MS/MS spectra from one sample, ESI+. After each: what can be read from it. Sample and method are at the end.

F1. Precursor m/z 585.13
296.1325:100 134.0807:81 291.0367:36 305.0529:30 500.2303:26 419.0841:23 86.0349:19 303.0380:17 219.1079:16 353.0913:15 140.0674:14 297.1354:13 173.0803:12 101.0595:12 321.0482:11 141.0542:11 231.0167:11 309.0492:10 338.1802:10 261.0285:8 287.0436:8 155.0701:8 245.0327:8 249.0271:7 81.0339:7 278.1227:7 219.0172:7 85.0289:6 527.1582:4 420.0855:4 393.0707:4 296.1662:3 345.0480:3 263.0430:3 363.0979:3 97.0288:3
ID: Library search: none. No formula scored well. Fragments with one fitting formula: 85.0289 C4H5O2+, 81.0339 C5H5O+. RT 181 s.

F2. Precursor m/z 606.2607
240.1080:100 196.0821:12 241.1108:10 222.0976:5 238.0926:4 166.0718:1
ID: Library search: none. No formula scored well. RT 182 s.

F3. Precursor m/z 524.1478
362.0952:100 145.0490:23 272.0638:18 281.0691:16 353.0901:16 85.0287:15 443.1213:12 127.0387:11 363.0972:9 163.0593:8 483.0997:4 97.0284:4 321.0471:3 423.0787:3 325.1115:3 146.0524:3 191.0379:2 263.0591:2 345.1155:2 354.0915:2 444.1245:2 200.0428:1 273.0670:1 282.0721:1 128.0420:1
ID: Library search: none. No formula scored well. Fragments with one fitting formula: 85.0287 C4H5O2+. RT 166 s.

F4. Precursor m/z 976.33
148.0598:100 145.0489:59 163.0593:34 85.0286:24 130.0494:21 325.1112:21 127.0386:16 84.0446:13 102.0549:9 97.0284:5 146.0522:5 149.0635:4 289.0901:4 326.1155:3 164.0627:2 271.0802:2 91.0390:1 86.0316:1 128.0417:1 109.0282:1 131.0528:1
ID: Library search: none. No formula scored well. Fragments with one fitting formula: 102.0549 C4H8NO2+, 85.0286 C4H5O2+, 84.0446 C4H6NO+. RT 163 s.

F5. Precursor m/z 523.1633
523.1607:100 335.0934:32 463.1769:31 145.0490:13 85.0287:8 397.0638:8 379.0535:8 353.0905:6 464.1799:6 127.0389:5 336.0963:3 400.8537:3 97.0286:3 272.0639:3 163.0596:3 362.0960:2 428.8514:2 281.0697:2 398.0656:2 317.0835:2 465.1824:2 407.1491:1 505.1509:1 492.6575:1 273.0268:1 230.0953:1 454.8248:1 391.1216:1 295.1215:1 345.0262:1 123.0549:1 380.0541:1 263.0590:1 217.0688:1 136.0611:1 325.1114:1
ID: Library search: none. No formula scored well. Fragments with one fitting formula: 97.0286 C5H5O2+, 85.0287 C4H5O2+. RT 180 s.

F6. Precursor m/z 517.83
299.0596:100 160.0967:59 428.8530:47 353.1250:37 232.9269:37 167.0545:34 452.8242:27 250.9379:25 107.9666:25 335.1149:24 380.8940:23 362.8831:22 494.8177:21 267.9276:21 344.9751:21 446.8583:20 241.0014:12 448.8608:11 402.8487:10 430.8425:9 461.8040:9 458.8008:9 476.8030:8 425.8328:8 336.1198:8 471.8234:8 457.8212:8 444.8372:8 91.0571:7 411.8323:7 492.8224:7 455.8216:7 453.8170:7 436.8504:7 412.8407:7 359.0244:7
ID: Likely inorganic or metal-containing ion. RT 145 s.

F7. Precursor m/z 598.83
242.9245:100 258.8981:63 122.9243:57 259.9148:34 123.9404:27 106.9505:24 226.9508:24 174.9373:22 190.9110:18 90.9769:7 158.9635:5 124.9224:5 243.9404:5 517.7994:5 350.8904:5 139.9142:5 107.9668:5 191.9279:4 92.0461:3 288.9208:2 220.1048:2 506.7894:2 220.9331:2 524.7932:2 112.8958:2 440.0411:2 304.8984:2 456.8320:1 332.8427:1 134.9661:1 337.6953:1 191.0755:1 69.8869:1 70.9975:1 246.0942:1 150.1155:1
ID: Likely inorganic or metal-containing ion. RT 152 s.

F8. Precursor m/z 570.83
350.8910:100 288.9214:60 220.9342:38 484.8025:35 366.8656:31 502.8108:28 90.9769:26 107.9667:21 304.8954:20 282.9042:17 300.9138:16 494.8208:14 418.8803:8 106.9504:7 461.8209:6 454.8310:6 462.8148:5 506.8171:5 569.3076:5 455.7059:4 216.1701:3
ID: Likely inorganic or metal-containing ion. RT 156 s.

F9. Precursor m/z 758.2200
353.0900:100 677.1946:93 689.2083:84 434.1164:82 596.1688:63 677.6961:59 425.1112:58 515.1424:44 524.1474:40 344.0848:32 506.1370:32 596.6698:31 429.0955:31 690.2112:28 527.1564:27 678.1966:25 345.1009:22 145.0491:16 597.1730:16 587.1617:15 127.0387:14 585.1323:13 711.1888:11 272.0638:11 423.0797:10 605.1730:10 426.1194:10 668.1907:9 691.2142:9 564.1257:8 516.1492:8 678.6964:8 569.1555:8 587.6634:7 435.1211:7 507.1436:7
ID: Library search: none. No formula scored well. RT 165 s.

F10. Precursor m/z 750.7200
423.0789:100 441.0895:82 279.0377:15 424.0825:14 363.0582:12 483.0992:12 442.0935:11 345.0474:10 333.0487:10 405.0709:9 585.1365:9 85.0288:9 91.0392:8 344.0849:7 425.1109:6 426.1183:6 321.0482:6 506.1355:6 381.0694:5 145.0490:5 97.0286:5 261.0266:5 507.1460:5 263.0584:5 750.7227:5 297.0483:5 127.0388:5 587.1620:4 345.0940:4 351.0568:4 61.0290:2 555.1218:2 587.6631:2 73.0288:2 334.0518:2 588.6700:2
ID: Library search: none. No formula scored well. Fragments with one fitting formula: 91.0392 C3H7O3+, 85.0288 C4H5O2+. RT 168 s.

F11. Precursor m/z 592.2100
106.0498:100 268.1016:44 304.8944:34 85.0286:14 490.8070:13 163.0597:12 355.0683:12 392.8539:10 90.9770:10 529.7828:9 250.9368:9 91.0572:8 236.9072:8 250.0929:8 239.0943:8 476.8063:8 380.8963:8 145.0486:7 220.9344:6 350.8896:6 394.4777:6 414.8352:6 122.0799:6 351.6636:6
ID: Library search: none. No formula scored well. Fragments with one fitting formula: 106.0498 C3H8NO3+, 85.0286 C4H5O2+. RT 158 s.

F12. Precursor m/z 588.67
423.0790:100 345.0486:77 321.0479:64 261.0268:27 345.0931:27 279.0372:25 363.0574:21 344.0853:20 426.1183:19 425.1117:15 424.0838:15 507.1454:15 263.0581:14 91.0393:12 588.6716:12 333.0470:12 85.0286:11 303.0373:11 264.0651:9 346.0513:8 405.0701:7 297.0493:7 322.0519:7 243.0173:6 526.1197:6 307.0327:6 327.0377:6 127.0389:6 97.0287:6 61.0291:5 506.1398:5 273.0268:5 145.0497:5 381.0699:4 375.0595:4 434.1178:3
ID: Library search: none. No formula scored well. Fragments with one fitting formula: 97.0287 C5H5O2+, 91.0393 C3H7O3+, 85.0286 C4H5O2+, 61.0291 C2H5O2+. RT 169 s.

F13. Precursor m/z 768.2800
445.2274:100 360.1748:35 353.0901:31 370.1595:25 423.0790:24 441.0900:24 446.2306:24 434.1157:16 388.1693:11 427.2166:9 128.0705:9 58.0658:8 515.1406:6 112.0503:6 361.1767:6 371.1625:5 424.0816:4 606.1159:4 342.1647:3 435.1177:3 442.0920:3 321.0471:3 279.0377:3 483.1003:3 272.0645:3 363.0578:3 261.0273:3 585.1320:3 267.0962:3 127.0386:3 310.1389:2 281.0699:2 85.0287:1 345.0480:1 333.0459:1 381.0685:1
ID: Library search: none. No formula scored well. Fragments with one fitting formula: 112.0503 C4H6N3O+, 58.0658 C3H8N+. RT 170 s.

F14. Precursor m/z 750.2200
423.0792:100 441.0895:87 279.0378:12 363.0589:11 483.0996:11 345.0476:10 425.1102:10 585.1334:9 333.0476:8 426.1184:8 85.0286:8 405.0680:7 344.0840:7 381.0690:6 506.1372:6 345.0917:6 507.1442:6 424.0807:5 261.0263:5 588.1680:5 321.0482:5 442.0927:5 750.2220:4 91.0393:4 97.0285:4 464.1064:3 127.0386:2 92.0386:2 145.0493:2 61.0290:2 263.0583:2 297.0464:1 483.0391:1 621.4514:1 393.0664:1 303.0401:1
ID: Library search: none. No formula scored well. Fragments with one fitting formula: 85.0286 C4H5O2+. RT 166 s.

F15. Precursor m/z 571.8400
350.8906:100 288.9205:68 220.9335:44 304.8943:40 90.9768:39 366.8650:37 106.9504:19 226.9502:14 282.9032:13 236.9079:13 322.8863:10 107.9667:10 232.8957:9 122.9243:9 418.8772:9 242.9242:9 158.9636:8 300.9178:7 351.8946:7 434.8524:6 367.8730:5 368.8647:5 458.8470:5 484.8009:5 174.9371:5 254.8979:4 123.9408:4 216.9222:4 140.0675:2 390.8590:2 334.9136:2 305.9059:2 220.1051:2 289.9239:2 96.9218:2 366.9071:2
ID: Likely inorganic or metal-containing ion. RT 148 s.

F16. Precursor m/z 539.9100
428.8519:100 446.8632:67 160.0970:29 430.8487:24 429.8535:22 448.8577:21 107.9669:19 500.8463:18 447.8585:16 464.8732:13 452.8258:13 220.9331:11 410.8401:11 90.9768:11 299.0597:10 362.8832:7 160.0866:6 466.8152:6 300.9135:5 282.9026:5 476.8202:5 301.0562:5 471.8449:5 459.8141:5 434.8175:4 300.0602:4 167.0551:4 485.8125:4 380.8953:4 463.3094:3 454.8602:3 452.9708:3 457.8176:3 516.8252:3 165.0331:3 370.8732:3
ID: Likely inorganic or metal-containing ion. RT 144 s.

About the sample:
Organism or sample type: Nostoc punctiforme
Instrument: Q Exactive
Preparation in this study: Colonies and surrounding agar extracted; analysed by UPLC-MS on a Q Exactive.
This injection: extract: colony and surrounding agar; genotype: wild type; strain: ATCC 29133 (PCC 73102)
Data set: Nostoc punctiforme ATCC 29133
